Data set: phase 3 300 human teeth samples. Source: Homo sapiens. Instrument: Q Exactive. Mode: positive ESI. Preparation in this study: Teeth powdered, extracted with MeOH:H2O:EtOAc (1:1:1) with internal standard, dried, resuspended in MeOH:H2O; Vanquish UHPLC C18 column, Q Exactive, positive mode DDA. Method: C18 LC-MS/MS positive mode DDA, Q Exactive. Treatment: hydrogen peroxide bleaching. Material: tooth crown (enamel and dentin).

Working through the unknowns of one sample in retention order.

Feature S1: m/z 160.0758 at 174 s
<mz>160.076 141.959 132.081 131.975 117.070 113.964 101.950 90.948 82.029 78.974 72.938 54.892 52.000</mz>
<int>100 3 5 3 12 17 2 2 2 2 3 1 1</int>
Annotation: The ion is C10H10NO+.

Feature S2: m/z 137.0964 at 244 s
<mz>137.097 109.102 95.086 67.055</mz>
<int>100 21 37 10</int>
<label>"C9H13O+ precursor" "C8H13+ (CO lost)" "C7H11+ (C2H2O lost)" "C5H7+ (C4H6O lost)"</label>
Annotation: Ion C9H13O+, likely [M+H]+ of C9H12O; structure open.
Possible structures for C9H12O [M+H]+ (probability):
- 2,5,5-trimethyl-7-oxabicyclo[2.2.1]hepta-1(6),2-diene, CC1=CC2OC1=CC2(C)C 18%
- 4-methylidene-2-propylcyclopent-2-en-1-one, C=C1C=C(CCC)C(=O)C1 13%
- spiro[2.5]oct-7-ene-7-carbaldehyde, O=CC1=CC2(CCC1)CC2 9%
- other 60%

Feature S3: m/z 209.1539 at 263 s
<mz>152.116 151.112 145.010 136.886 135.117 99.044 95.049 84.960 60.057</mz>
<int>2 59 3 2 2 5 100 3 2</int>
<label>"" "C10H15O+ (C3H6O lost)" "" "" "" "C5H7O2+" "C6H7O+" "" ""</label>
Annotation: Ion C13H21O2+, likely [M+H]+ of C13H20O2; structure open.

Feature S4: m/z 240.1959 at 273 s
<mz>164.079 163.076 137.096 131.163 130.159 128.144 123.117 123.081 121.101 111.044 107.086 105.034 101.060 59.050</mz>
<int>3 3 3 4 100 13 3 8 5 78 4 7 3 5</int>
<label>"" "" "" "" "C8H20N+" "C8H18N+" "" "C8H11O+" "C9H13+" "C6H7O2+" "" "C7H5O+" "" "C3H7O+"</label>
Annotation: Ion C14H26NO2+, likely [M+H]+ of C14H25NO2; structure open.
Possible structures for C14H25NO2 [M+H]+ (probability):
- [5-[(octylamino)methyl]furan-2-yl]methanol, CCCCCCCCNCc1ccc(CO)o1 45%
- [5-[(dibutylamino)methyl]furan-2-yl]methanol, CCCCN(CCCC)Cc1ccc(CO)o1 24%
- [5-[[bis(2-methylpropyl)amino]methyl]furan-2-yl]methanol, CC(C)CN(Cc1ccc(CO)o1)CC(C)C 4%
- other 27%

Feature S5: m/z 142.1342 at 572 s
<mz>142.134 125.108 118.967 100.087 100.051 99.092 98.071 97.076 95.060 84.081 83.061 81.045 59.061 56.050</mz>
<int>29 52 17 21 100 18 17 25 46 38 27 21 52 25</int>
<label>"C7H16N3+ precursor" "C7H13N2+ (NH3 lost)" "" "C4H10N3+ (C3H6 lost)" "" "C5H11N2+ (C2H5N lost)" "C4H8N3+ (C3H8 lost)" "C5H9N2+ (C2H7N lost)" "" "C5H10N+ (C2H6N2 lost)" "C4H7N2+ (C3H9N lost)" "" "C2H7N2+ (C5H9N lost)" "C3H6N+ (C4H10N2 lost)"</label>
Annotation: The ion is C7H16N3+.
